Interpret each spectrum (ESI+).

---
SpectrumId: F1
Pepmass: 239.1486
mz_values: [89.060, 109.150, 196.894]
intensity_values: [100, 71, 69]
Tentative composition C10H23O6+. RT 838 s. Energy setting: 50.

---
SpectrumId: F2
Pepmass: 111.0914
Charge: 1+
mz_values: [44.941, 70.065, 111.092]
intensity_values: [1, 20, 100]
The ion is C6H11N2+. A better scan would help confirm this. Estimated probability 0.98. RT 837 s. Energy setting: 50.
Peaks: 70.065 = C4H8N+ loss of C2H3N; 111.092 = C6H11N2+ (precursor)

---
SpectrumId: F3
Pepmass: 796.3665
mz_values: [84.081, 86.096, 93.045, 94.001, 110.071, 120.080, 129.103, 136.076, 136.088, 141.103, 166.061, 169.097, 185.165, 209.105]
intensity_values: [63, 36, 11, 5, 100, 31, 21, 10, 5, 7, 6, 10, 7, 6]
Small ions: 169.097 C8H13N2O2+, 136.076 C8H10NO+, 110.071 C5H8N3+, 93.045 C5H5N2+, 86.096 C5H12N+, 84.081 C5H10N+. Commonly read as 110.071 (histidine immonium), 86.096 (leucine or isoleucine immonium), 84.081 (lysine or pipecolate immonium), though other structures fit. The spectrum may be mixed. RT 841 s. Energy setting: 50.

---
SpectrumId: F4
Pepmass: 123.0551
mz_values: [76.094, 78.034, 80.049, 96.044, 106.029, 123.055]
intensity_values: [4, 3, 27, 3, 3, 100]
[M+H]+ of C6H6N2O, probably Nicotinamide, NC(=O)c1cccnc1. Class: Pyridines and derivatives. Estimated probability 0.70. RT 842 s. Energy setting: 50.
Peaks: 78.034 = C5H4N+ loss of CH3NO; 80.049 = C5H6N+ loss of HNCO; 96.044 = C5H6NO+ loss of HCN; 106.029 = C6H4NO+ loss of NH3; 123.055 = C6H7N2O+ (precursor)
Structure candidates for C6H6N2O [M+H]+, most likely first: Nicotinamide, NC(=O)c1cccnc1: 0.70; none of these: 0.30

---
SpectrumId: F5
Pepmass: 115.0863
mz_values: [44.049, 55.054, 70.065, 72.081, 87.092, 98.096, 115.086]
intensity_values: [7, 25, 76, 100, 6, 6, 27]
C5H11N2O+; most likely C5H10N2O as [M+H]+. No structure assigned. Estimated probability 0.90. The spectrum may be mixed. RT 841 s. Energy setting: 50.
Peaks: 44.049 = C2H6N+ loss of C3H5NO; 55.054 = C4H7+ loss of CH4N2O; 70.065 = C4H8N+ loss of CH3NO; 72.081 = C4H10N+ loss of HNCO; 87.092 = C4H11N2+ loss of CO; 115.086 = C5H11N2O+ (precursor)

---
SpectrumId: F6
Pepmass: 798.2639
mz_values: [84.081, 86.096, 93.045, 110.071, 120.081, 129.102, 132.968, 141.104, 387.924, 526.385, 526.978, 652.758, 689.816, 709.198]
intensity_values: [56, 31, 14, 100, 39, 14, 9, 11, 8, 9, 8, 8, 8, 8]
Small ions: 129.102 C6H13N2O+, 120.081 C8H10N+, 110.071 C5H8N3+, 93.045 C5H5N2+, 86.096 C5H12N+, 84.081 C5H10N+. Commonly read as 120.081 (phenylalanine immonium), 110.071 (histidine immonium), 86.096 (leucine or isoleucine immonium), though other structures fit. The spectrum may be mixed. RT 838 s. Energy setting: 50.

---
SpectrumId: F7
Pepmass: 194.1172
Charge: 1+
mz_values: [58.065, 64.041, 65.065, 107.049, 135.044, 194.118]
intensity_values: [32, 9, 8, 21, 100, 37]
Precursor loses C3H9N to 135.044. Small ions: 107.049 C7H7O+, 58.065 C3H8N+. RT 840 s. Energy setting: 50.

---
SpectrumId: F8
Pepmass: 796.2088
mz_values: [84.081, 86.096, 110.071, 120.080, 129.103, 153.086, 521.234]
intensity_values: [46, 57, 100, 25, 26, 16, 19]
Small ions: 120.080 C8H10N+, 110.071 C5H8N3+, 86.096 C5H12N+, 84.081 C5H10N+. Commonly read as 120.080 (phenylalanine immonium), 110.071 (histidine immonium), 86.096 (leucine or isoleucine immonium), though other structures fit. The spectrum may be mixed. RT 840 s. Energy setting: 50.

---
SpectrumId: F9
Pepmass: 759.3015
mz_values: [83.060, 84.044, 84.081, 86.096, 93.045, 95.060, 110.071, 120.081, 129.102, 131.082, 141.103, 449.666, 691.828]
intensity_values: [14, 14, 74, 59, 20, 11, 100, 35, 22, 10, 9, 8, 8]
Small ions: 129.102 C6H13N2O+, 120.081 C8H10N+, 110.071 C5H8N3+, 95.060 C5H7N2+, 93.045 C5H5N2+, 86.096 C5H12N+, 84.081 C5H10N+, 84.044 C4H6NO+, 83.060 C4H7N2+. Commonly read as 120.081 (phenylalanine immonium), 110.071 (histidine immonium), 86.096 (leucine or isoleucine immonium), though other structures fit. Tentative formulas, best first: C43H43N4O9+ 0.08. The spectrum may be mixed. RT 838 s. Energy setting: 50.

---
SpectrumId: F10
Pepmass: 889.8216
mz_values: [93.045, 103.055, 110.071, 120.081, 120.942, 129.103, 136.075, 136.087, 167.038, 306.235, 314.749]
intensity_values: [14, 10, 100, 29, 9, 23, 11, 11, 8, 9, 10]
Small ions: 136.087 C7H10N3+, 136.075 C8H10NO+, 120.081 C8H10N+, 110.071 C5H8N3+, 93.045 C5H5N2+. Commonly read as 120.081 (phenylalanine immonium), 110.071 (histidine immonium), though other structures fit. The spectrum may be mixed. RT 839 s. Energy setting: 50.

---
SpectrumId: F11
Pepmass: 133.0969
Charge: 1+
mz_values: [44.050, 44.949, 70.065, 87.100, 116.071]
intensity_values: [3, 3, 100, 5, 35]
[M+H]+ of C5H12N2O2, probably Ornithine, NCCCC(N)C(=O)O. Class: Carboxylic acids and derivatives. Estimated probability 0.82. RT 838 s. Energy setting: 50.
Peaks: 70.065 = C4H8N+ loss of CH5NO2; 116.071 = C5H10NO2+ loss of NH3
Structure candidates for C5H12N2O2 [M+H]+, most likely first: Ornithine, NCCCC(N)C(=O)O: 0.82; none of these: 0.18

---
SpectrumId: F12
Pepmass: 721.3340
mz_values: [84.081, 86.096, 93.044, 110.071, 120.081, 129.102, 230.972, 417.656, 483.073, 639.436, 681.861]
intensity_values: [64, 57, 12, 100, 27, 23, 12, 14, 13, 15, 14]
Tentative formulas, best first: C27H53N4O18+ 0.71. If C27H53N4O18+: main product ions: 230.972 C2H3N2O11+, 129.102 C6H13N2O+, 120.081 C8H10N+, 110.071 C5H8N3+, 93.044 C5H5N2+, 86.096 C5H12N+, 84.081 C5H10N+. The spectrum may be mixed. RT 840 s. Energy setting: 50.

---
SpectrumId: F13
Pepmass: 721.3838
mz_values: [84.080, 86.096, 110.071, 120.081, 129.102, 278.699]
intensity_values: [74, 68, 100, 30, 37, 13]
Small ions: 129.102 C6H13N2O+, 120.081 C8H10N+, 110.071 C5H8N3+, 86.096 C5H12N+, 84.080 C5H10N+. Commonly read as 120.081 (phenylalanine immonium), 110.071 (histidine immonium), 86.096 (leucine or isoleucine immonium), though other structures fit. The spectrum may be mixed. RT 841 s. Energy setting: 50.

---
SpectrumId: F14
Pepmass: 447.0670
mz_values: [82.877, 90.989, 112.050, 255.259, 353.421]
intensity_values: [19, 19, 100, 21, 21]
[M+H]+ of C11H20N4O11P2; best candidate, uncertain: Cdp-ethanolamine, NCCOP(=O)(O)OP(=O)(O)OCC1OC(n2ccc(N)nc2=O)C(O)C1O. Estimated probability 0.56. RT 837 s. Energy setting: 50.
Peaks: 112.050 = C4H6N3O+
Structure candidates for C11H20N4O11P2 [M+H]+, most likely first: Cdp-ethanolamine, NCCOP(=O)(O)OP(=O)(O)OCC1OC(n2ccc(N)nc2=O)C(O)C1O: 0.56; none of these: 0.44

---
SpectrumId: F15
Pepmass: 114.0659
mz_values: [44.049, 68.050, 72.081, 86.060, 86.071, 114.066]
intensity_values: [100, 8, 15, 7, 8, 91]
[M+H]+ of C4H7N3O, probably Creatinine, CN1CC(=O)NC1=N. Class: Carboxylic acids and derivatives. Estimated probability 0.87. RT 838 s. Energy setting: 50.
Peaks: 44.049 = C2H6N+ loss of C2H2N2O; 86.071 = C3H8N3+ loss of CO; 114.066 = C4H8N3O+ (precursor)
Structure candidates for C4H7N3O [M+H]+, most likely first: Creatinine, CN1CC(=O)NC1=N: 0.87; none of these: 0.13

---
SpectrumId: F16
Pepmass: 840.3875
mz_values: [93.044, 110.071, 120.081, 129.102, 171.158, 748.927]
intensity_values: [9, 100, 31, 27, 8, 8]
Small ions: 129.102 C6H13N2O+, 120.081 C8H10N+, 110.071 C5H8N3+, 93.044 C5H5N2+. Commonly read as 120.081 (phenylalanine immonium), 110.071 (histidine immonium), though other structures fit. RT 840 s. Energy setting: 50.

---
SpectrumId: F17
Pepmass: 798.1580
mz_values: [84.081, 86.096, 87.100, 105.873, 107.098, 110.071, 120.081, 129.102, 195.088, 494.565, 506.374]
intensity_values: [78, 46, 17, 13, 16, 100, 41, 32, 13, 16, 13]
Small ions: 129.102 C6H13N2O+, 120.081 C8H10N+, 110.071 C5H8N3+, 86.096 C5H12N+, 84.081 C5H10N+. Commonly read as 120.081 (phenylalanine immonium), 110.071 (histidine immonium), 86.096 (leucine or isoleucine immonium), though other structures fit. The spectrum may be mixed. RT 841 s. Energy setting: 50.

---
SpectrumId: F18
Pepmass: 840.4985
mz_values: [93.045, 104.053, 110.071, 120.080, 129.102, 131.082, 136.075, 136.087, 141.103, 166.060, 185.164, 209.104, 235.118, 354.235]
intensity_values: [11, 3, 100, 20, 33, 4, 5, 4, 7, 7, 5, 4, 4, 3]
Small ions: 129.102 C6H13N2O+, 120.080 C8H10N+, 110.071 C5H8N3+, 93.045 C5H5N2+. Commonly read as 120.080 (phenylalanine immonium), 110.071 (histidine immonium), though other structures fit. The spectrum may be mixed. RT 839 s. Energy setting: 50.

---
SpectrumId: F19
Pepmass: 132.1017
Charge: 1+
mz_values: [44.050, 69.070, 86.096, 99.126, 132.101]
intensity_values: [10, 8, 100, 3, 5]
Likely Leucine, CC(C)CC(N)C(=O)O or a close isomer (C6H13NO2, [M+H]+). Class: Carboxylic acids and derivatives. Estimated probability 0.82. RT 842 s. Energy setting: 50.
Peaks: 44.050 = C2H6N+ loss of C4H8O2; 69.070 = C5H9+ loss of CH5NO2; 86.096 = C5H12N+ loss of CH2O2; 132.101 = C6H14NO2+ (precursor)
Structure candidates for C6H13NO2 [M+H]+, most likely first: Leucine, CC(C)CC(N)C(=O)O: 0.82; none of these: 0.18

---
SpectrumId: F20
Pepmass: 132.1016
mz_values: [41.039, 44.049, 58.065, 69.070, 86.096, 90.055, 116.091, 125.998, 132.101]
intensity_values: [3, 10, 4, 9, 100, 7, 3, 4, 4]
Likely Leucine, CC(C)CC(N)C(=O)O or a close isomer (C6H13NO2, [M+H]+). Class: Carboxylic acids and derivatives. Estimated probability 0.81. RT 838 s. Energy setting: 50.
Peaks: 44.049 = C2H6N+ loss of C4H8O2; 69.070 = C5H9+ loss of CH5NO2; 86.096 = C5H12N+ loss of CH2O2; 90.055 = C3H8NO2+ loss of C3H6; 132.101 = C6H14NO2+ (precursor)
Structure candidates for C6H13NO2 [M+H]+, most likely first: Leucine, CC(C)CC(N)C(=O)O: 0.81; none of these: 0.19

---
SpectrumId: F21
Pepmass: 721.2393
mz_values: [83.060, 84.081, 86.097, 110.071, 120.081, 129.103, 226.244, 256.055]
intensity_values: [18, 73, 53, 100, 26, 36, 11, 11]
Small ions: 129.103 C6H13N2O+, 110.071 C5H8N3+, 86.097 C5H12N+, 84.081 C5H10N+, 83.060 C4H7N2+. Commonly read as 110.071 (histidine immonium), 86.097 (leucine or isoleucine immonium), 84.081 (lysine or pipecolate immonium), though other structures fit. The spectrum may be mixed. RT 838 s. Energy setting: 50.

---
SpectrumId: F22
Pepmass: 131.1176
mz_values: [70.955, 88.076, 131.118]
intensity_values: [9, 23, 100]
C6H15N2O+; most likely C6H14N2O as [M+H]+. No structure assigned. A better scan would help confirm this. Estimated probability 0.74. RT 839 s. Energy setting: 50.
Peaks: 88.076 = C4H10NO+ loss of C2H5N; 131.118 = C6H15N2O+ (precursor)

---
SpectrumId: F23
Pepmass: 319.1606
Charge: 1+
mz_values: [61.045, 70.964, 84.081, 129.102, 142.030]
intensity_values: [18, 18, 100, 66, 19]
C12H23N4O6+; most likely C12H22N4O6 as [M+H]+. No structure assigned. A better scan would help confirm this. Estimated probability 0.93. RT 839 s. Energy setting: 50.
Peaks: 84.081 = C5H10N+; 129.102 = C6H13N2O+
Structure candidates for C12H22N4O6 [M+H]+, most likely first: aspartylglycyllysine, NCCCCC(NC(=O)CNC(=O)C(N)CC(=O)O)C(=O)O: 0.43; none of these: 0.57

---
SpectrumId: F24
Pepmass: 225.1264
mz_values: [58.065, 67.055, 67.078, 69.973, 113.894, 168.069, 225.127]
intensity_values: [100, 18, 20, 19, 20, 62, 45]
Tentative composition C8H21N2O3S+. Estimated probability 0.68. RT 841 s. Energy setting: 50.
Peaks: 58.065 = C3H8N+; 67.055 = C5H7+; 168.069 = C5H14NO3S+ loss of C3H7N; 225.127 = C8H21N2O3S+ (precursor)

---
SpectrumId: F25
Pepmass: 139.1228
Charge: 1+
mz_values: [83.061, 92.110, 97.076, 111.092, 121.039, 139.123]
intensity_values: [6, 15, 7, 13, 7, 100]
The ion is C8H15N2+. Estimated probability 1.00. RT 841 s. Energy setting: 50.
Peaks: 83.061 = C4H7N2+ loss of C4H8; 97.076 = C5H9N2+ loss of C3H6; 111.092 = C6H11N2+ loss of C2H4; 139.123 = C8H15N2+ (precursor)
Structure candidates, most likely first: C4mim, CCCCn1cc[n+](C)c1 as [M]+: 0.30; 7-methyl-2,3,3a,4,5,6-hexahydropyrrolo[2,3-b]pyridine, CN1CCCC2CCN=C21 as [M+H]+: 0.04; 4-methyl-2,3,4,6,7,8-hexahydropyrrolo[1,2-a]pyrimidine, CC1CCN=C2CCCN21 as [M+H]+: 0.04; none of these: 0.62

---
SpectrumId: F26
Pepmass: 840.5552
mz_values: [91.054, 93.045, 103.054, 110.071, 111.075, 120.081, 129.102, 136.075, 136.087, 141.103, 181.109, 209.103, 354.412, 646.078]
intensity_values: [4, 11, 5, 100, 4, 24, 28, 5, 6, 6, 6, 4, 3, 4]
Small ions: 136.087 C7H10N3+, 129.102 C6H13N2O+, 120.081 C8H10N+, 110.071 C5H8N3+, 103.054 C8H7+, 93.045 C5H5N2+. Commonly read as 120.081 (phenylalanine immonium), 110.071 (histidine immonium), though other structures fit. The spectrum may be mixed. RT 842 s. Energy setting: 50.

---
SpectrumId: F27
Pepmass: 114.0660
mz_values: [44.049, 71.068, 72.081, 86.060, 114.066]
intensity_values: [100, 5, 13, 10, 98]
[M+H]+ of C4H7N3O, probably Creatinine, CN1CC(=O)NC1=N. Class: Carboxylic acids and derivatives. Estimated probability 0.86. RT 842 s. Energy setting: 50.
Peaks: 44.049 = C2H6N+ loss of C2H2N2O; 114.066 = C4H8N3O+ (precursor)
Structure candidates for C4H7N3O [M+H]+, most likely first: Creatinine, CN1CC(=O)NC1=N: 0.86; none of these: 0.14

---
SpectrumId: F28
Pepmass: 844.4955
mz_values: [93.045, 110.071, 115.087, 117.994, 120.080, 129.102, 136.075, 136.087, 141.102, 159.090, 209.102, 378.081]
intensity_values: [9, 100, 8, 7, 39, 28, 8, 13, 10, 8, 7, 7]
Small ions: 141.102 C7H13N2O+, 136.087 C7H10N3+, 129.102 C6H13N2O+, 120.080 C8H10N+, 115.087 C5H11N2O+, 110.071 C5H8N3+, 93.045 C5H5N2+. Commonly read as 120.080 (phenylalanine immonium), 110.071 (histidine immonium), though other structures fit. The spectrum may be mixed. RT 842 s. Energy setting: 50.

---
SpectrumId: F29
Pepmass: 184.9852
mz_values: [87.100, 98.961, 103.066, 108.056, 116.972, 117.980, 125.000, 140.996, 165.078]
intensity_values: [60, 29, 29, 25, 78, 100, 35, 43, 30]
Reads as inorganic or metal-containing ion. A better scan would help confirm this. Estimated probability 0.78. RT 839 s. Energy setting: 50.

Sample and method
Mass spectrometer: Thermo Orbitrap Exploris 240
Run type: pooled QC
Sample: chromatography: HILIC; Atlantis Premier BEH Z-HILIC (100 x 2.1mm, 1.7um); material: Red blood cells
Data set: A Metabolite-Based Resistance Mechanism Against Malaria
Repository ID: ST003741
